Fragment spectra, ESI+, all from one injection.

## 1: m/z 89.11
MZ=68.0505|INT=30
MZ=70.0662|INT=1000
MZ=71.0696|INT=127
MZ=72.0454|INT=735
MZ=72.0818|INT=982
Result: Small ions: 72.0818 C4H10N+. Formula: undetermined. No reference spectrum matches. tR 1429 s.

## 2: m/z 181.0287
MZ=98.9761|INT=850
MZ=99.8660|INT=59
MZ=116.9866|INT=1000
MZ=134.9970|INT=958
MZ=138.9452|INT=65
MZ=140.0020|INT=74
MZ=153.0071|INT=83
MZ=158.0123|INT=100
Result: Probably not a sample metabolite as such: calcium adduct ion, CaC6H9N2O2+. tR 1561 s.

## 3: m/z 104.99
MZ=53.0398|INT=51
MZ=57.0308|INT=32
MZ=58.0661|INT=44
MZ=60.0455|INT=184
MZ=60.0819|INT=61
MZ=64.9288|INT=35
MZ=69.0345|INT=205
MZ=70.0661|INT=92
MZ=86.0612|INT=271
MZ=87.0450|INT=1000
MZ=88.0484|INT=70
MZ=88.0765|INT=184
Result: Formula: undetermined. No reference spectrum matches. tR 770 s.

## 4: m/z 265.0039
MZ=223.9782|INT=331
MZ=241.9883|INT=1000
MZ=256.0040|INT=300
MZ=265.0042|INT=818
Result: Probably not a sample metabolite as such: iron adduct ion, FeC10H11NO4+. tR 964 s.

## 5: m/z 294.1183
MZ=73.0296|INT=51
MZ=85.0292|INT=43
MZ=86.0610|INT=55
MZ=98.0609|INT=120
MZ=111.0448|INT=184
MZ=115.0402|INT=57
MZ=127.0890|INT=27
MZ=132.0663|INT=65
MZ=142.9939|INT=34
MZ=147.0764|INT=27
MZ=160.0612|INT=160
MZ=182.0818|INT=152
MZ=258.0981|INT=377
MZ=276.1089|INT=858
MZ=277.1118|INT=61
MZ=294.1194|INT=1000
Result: Small ions: 132.0663 C5H10NO3+, 115.0402 C5H7O3+, 111.0448 C6H7O2+, 98.0609 C5H8NO+, 86.0610 C4H8NO+, 85.0292 C4H5O2+. Formula: undetermined. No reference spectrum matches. tR 739 s.

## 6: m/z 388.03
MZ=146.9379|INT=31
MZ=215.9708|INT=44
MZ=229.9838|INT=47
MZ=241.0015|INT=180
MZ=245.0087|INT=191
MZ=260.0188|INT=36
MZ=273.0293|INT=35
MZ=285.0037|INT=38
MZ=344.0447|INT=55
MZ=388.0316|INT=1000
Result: Formula: undetermined. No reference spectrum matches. tR 722 s.

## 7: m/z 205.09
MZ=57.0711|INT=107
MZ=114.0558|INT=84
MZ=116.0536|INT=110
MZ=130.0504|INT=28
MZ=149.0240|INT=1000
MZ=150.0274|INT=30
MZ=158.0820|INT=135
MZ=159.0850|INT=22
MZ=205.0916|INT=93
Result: Formula: undetermined. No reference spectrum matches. tR 840 s.

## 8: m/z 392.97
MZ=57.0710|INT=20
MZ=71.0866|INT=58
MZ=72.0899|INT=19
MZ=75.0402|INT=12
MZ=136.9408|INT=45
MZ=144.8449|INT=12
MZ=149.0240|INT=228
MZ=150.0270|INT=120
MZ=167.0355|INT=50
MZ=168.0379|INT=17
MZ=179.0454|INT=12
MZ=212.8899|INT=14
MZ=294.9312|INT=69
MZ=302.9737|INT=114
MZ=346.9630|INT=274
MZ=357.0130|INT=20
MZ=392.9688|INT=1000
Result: Likely inorganic or metal-containing ion. A better scan would help confirm this. tR 898 s.

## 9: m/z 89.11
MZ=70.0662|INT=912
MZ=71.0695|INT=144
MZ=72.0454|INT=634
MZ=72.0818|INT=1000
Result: Small ions: 72.0818 C4H10N+. Formula: undetermined. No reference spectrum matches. tR 1392 s.

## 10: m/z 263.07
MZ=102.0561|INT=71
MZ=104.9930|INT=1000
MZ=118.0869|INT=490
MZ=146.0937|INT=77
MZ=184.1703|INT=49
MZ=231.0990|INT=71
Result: Small ions: 118.0869 C5H12NO2+, 102.0561 C4H8NO2+. Formula: undetermined. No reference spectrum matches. tR 694 s.

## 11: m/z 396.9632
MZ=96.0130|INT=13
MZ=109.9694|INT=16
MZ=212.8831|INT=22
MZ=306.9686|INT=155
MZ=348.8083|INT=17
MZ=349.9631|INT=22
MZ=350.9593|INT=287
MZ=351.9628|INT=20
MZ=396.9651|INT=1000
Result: Likely inorganic or metal-containing ion. tR 903 s.

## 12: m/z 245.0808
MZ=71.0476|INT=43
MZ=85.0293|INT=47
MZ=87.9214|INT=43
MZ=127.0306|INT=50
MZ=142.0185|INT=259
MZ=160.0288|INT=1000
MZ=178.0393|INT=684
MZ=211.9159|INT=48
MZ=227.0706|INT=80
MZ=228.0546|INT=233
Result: Formula: undetermined. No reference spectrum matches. tR 724 s.

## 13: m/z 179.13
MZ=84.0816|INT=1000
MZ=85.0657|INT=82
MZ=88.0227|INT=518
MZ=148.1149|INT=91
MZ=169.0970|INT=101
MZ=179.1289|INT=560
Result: Small ions: 84.0816 C5H10N+. Possible markers: 84.0816 (lysine or pipecolate immonium). Formula: undetermined. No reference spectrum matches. tR 1036 s.

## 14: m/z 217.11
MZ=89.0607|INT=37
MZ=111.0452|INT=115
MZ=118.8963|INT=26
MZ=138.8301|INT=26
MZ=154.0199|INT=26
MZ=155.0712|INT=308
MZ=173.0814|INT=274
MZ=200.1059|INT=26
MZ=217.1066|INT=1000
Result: Small ions: 155.0712 C8H11O3+, 111.0452 C6H7O2+, 89.0607 C4H9O2+. Formula: undetermined. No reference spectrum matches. tR 782 s.

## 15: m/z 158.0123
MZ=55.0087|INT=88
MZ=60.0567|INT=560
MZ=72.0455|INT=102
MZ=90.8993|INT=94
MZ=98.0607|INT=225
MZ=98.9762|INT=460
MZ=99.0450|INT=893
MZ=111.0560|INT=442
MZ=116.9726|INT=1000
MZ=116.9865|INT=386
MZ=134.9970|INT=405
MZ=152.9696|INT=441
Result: Formula: undetermined. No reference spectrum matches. tR 746 s.

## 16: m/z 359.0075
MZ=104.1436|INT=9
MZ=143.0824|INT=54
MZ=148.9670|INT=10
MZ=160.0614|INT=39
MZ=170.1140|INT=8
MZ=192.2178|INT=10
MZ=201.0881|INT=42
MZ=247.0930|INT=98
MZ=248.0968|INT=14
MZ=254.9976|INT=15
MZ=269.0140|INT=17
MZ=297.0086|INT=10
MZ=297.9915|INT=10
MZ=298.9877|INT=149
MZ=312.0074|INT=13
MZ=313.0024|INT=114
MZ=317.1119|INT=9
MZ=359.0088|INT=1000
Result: Small ions: 143.0824 C6H11N2O2+. Formula: undetermined. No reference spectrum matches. tR 897 s.

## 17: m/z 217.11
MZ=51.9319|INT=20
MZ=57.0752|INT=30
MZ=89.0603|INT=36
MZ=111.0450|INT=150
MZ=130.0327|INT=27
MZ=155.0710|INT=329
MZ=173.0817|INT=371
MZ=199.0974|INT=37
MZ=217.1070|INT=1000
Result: Formula: undetermined. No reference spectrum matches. tR 840 s.

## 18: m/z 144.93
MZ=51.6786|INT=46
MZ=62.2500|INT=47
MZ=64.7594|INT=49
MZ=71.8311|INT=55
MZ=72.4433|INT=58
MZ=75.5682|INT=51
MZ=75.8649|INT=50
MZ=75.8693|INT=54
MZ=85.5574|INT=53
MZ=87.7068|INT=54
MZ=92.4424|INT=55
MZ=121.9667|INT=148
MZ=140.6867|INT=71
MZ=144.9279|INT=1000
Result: Likely inorganic or metal-containing ion. A better scan would help confirm this. tR 961 s.

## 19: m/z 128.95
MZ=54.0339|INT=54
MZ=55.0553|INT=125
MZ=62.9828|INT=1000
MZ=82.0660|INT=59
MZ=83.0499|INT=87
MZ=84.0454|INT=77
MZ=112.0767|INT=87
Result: Formula: undetermined. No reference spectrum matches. tR 1649 s.

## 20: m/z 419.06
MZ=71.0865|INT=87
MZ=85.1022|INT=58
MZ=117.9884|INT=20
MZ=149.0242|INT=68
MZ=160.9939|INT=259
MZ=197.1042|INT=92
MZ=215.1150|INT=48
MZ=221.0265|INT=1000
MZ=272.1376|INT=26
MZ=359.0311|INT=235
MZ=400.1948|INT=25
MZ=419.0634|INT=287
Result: Small ions: 85.1022 C6H13+, 71.0865 C5H11+. Formula: undetermined. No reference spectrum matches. tR 811 s.

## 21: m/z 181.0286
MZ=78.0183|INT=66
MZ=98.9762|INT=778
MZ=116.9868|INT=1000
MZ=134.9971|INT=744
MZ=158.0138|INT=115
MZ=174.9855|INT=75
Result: Probably not a sample metabolite as such: calcium adduct ion, CaC6H9N2O2+. tR 1635 s.

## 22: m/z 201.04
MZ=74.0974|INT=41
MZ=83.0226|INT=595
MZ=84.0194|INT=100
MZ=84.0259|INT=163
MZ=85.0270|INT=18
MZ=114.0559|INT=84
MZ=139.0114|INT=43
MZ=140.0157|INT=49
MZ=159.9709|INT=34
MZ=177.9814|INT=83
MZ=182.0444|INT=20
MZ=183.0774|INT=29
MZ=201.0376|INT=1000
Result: Formula: undetermined. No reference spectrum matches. tR 812 s.

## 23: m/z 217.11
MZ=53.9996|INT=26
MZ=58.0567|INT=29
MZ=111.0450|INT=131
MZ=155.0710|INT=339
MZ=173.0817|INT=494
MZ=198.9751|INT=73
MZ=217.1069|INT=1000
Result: Small ions: 111.0450 C6H7O2+. Formula: undetermined. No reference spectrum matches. tR 990 s.

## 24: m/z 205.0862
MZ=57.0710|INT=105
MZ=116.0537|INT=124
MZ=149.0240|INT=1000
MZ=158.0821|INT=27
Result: Formula: undetermined. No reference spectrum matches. tR 1219 s.

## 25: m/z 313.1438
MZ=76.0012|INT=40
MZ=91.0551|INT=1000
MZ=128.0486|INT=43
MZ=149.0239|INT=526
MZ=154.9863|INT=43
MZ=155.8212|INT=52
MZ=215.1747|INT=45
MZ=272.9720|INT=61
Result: Small ions: 91.0551 C7H7+. Possible markers: 91.0551 (benzyl or tropylium). Formula: undetermined. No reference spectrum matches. tR 1113 s.

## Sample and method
Source: Geodermatophilaceae_bacterium
Acquired on: Q Exactive
Preparation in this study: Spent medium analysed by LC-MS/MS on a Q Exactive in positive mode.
Run details: strain: URHB0062; material: spent medium; treatment: bacterial isolate incubation in plant exudates; method: Q Exactive, positive mode, LC-MS/MS
Title: Avena isolates exudates uptake
